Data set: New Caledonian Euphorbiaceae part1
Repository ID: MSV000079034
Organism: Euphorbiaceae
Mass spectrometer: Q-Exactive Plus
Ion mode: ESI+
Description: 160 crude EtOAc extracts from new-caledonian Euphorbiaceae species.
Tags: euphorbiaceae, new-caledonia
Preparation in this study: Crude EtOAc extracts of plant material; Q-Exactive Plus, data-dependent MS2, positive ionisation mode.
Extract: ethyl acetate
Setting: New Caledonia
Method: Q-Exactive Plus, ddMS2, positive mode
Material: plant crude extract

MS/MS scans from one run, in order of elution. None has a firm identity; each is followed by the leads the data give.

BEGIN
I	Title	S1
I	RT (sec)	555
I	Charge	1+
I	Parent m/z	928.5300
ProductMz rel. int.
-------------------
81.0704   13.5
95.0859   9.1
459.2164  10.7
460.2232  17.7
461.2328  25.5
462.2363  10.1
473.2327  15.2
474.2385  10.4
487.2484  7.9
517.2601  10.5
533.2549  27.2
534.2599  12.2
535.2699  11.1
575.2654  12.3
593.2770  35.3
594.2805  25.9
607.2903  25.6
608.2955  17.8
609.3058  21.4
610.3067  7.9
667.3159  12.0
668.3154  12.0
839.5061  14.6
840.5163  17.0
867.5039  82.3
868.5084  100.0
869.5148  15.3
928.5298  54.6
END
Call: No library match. No confident formula. By mass alone: 95.0859 C7H11+, 81.0704 C6H9+.

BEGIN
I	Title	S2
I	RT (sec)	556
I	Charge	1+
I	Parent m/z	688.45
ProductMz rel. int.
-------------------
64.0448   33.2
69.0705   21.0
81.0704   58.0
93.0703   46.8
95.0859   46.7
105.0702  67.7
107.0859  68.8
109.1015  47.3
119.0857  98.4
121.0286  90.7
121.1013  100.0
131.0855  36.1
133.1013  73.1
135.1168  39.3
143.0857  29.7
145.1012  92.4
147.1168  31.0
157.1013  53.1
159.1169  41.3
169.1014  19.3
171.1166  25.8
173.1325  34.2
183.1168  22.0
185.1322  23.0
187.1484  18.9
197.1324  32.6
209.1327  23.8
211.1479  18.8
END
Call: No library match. No confident formula. By mass alone: 173.1325 C13H17+, 171.1166 C13H15+, 169.1014 C13H13+, 159.1169 C12H15+, 157.1013 C12H13+, 147.1168 C11H15+, 145.1012 C11H13+, 143.0857 C11H11+, 135.1168 C10H15+, 133.1013 C10H13+, 131.0855 C10H11+, 119.0857 C9H11+, 109.1015 C8H13+, 107.0859 C8H11+, 105.0702 C8H9+, 95.0859 C7H11+, 93.0703 C7H9+, 81.0704 C6H9+.

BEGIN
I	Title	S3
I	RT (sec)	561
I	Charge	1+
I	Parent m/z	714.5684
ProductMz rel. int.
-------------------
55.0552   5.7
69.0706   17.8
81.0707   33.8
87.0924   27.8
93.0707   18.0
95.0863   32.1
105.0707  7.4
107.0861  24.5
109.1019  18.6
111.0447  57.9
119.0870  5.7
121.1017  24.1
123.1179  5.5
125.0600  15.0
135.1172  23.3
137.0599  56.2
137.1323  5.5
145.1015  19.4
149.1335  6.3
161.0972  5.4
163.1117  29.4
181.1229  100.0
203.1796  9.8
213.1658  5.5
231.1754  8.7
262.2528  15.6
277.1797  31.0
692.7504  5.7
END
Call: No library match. No confident formula. By mass alone: 163.1117 C11H15O+, 145.1015 C11H13+, 137.1323 C10H17+, 137.0599 C8H9O2+, 135.1172 C10H15+, 125.0600 C7H9O2+, 111.0447 C6H7O2+, 107.0861 C8H11+.

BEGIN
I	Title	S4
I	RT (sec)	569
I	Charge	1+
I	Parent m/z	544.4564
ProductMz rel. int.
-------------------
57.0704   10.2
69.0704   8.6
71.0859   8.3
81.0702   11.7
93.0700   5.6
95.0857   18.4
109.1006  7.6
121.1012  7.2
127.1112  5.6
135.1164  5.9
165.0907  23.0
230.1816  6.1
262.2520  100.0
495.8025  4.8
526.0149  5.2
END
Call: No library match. No confident formula. By mass alone: 95.0857 C7H11+, 93.0700 C7H9+, 81.0702 C6H9+, 71.0859 C5H11+, 69.0704 C5H9+, 57.0704 C4H9+.

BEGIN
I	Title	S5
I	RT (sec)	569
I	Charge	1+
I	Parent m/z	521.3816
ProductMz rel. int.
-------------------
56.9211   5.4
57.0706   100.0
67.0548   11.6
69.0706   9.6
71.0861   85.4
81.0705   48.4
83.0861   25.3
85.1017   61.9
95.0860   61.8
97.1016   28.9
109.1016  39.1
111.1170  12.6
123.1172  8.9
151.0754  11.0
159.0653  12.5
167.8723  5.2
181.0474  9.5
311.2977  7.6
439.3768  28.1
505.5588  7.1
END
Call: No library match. No confident formula. By mass alone: 159.0653 C7H11O4+, 123.1172 C9H15+, 111.1170 C8H15+, 109.1016 C8H13+, 97.1016 C7H13+, 95.0860 C7H11+, 85.1017 C6H13+, 83.0861 C6H11+, 81.0705 C6H9+, 71.0861 C5H11+, 67.0548 C5H7+.

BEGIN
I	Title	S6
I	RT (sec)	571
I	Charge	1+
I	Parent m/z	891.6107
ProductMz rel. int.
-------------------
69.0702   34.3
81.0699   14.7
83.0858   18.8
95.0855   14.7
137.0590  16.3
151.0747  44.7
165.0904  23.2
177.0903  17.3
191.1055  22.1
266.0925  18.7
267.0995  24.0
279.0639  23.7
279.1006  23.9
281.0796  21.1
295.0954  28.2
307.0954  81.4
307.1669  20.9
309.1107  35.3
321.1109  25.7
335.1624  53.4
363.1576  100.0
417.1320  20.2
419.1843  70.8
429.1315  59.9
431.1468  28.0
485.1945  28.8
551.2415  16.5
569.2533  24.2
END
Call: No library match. No confident formula. By mass alone: 95.0855 C7H11+, 83.0858 C6H11+, 81.0699 C6H9+, 69.0702 C5H9+.

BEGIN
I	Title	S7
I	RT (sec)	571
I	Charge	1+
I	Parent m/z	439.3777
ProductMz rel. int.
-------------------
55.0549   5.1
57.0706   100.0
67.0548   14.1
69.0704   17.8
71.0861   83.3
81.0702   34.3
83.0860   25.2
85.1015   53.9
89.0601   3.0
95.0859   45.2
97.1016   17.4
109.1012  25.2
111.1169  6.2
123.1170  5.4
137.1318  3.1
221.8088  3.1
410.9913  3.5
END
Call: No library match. No confident formula. By mass alone: 123.1170 C9H15+, 111.1169 C8H15+, 109.1012 C8H13+, 97.1016 C7H13+, 95.0859 C7H11+, 85.1015 C6H13+, 83.0860 C6H11+, 81.0702 C6H9+, 71.0861 C5H11+, 69.0704 C5H9+, 67.0548 C5H7+.

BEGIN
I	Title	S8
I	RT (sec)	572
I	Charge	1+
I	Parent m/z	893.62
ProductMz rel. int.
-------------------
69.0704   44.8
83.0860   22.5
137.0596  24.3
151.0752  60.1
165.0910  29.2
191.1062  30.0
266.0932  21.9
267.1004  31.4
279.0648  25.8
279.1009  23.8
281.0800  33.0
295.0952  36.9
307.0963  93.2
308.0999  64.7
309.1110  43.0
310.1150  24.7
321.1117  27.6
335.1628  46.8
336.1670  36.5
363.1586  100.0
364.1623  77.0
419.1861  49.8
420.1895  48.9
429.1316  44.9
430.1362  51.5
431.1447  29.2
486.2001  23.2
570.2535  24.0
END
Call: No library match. No confident formula. By mass alone: 83.0860 C6H11+, 69.0704 C5H9+.
